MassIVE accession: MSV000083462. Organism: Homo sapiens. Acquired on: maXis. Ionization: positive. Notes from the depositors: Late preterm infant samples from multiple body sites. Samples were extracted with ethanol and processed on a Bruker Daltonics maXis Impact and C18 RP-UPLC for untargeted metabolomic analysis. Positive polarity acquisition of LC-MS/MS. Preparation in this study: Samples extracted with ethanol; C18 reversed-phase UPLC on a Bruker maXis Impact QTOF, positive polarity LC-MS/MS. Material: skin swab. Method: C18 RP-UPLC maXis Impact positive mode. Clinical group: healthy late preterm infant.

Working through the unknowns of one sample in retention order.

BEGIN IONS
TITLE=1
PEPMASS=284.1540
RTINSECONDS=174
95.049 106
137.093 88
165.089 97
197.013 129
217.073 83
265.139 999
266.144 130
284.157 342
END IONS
Ion formula probably C13H24NaO5+. What was isolated is the M+1 isotope of that ion. (p = 0.51)

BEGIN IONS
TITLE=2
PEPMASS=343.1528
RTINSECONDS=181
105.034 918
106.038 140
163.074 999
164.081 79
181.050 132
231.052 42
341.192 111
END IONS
[M+H]+ of C20H22O5; best candidate, uncertain: Di(propylene glycol) dibenzoate, CC(COCC(C)OC(=O)c1ccccc1)OC(=O)c1ccccc1. Likely class: Benzene and substituted derivatives. (p = 0.60).
Ranked candidates for C20H22O5 [M+H]+: Di(propylene glycol) dibenzoate, CC(COCC(C)OC(=O)c1ccccc1)OC(=O)c1ccccc1: 60% | 2-(2-benzoyloxypropoxy)propyl benzoate, CC(COC(=O)c1ccccc1)OCC(C)OC(=O)c1ccccc1: 11% | 3-(3-benzoyloxypropoxy)propyl benzoate, O=C(OCCCOCCCOC(=O)c1ccccc1)c1ccccc1: 10% | 2-(1-benzoyloxypropan-2-yloxy)propyl benzoate, CC(COC(=O)c1ccccc1)OC(C)COC(=O)c1ccccc1: 9% | something else: 10%
Assigned peaks: 105.034 = C7H5O+ | 163.074 = C10H11O2+ | 181.050 = C9H9O4+

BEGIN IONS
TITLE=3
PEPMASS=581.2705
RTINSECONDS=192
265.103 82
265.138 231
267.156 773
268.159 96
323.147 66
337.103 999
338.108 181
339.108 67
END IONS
Ion formula probably C31H42NaO9+. A better scan would help confirm this. (p = 0.74).
Assigned peaks: 265.138 = C13H22NaO4+ | 337.103 = C18H18NaO5+

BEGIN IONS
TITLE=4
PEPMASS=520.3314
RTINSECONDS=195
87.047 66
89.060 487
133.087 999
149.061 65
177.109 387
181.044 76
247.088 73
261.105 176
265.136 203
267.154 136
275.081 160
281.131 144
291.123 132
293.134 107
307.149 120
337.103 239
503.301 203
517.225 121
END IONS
Composition C22H50NO12+; not identified further. A better scan would help confirm this.

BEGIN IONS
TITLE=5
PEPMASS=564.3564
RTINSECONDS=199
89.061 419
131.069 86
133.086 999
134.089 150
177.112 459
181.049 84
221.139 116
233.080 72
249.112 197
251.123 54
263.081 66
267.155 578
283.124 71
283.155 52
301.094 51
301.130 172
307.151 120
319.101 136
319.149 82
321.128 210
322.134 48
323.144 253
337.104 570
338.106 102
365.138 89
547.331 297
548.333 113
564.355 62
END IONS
[M+NH4]+ of C24H50O13, probably dodecaethylene glycol, OCCOCCOCCOCCOCCOCCOCCOCCOCCOCCOCCOCCO. Likely class: Organooxygen compounds. (p = 0.82).
Ranked candidates for C24H50O13 [M+NH4]+: dodecaethylene glycol, OCCOCCOCCOCCOCCOCCOCCOCCOCCOCCOCCOCCO: 82% | something else: 18%
Assigned peaks: 89.061 = C4H9O2+ from *CCOCCO | 131.069 = C6H11O3+ | 133.086 = C6H13O3+ from *CCOCCOCCO | 177.112 = C8H17O4+ from *CCOCCOCCOCCO | 181.049 = C9H9O4+ | 221.139 = C10H21O5+ from *CCOCCOCCOCCOCCO | 233.080 = C13H13O4+ | 249.112 = C14H17O4+ | 283.155 = C15H23O5+ | 301.094 = C13H17O8+ | 301.130 = C14H21O7+ | 547.331 = C24H51O13+ loss of NH3 | 564.355 = C24H54NO13+ precursor

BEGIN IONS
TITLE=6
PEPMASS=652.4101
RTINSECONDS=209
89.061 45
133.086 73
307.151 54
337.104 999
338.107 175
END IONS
Ion formula probably C28H62NO15+.

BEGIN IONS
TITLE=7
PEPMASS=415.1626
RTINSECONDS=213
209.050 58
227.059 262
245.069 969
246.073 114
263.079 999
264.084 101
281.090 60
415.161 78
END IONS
Ion formula probably C19H27O10+. Possibly formed in the source. Much of the strong signal is not assigned to this ion.

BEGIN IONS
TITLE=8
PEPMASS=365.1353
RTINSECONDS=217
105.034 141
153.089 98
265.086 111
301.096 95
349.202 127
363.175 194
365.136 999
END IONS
Ion formula probably C20H22NaO5+. A better scan would help confirm this.
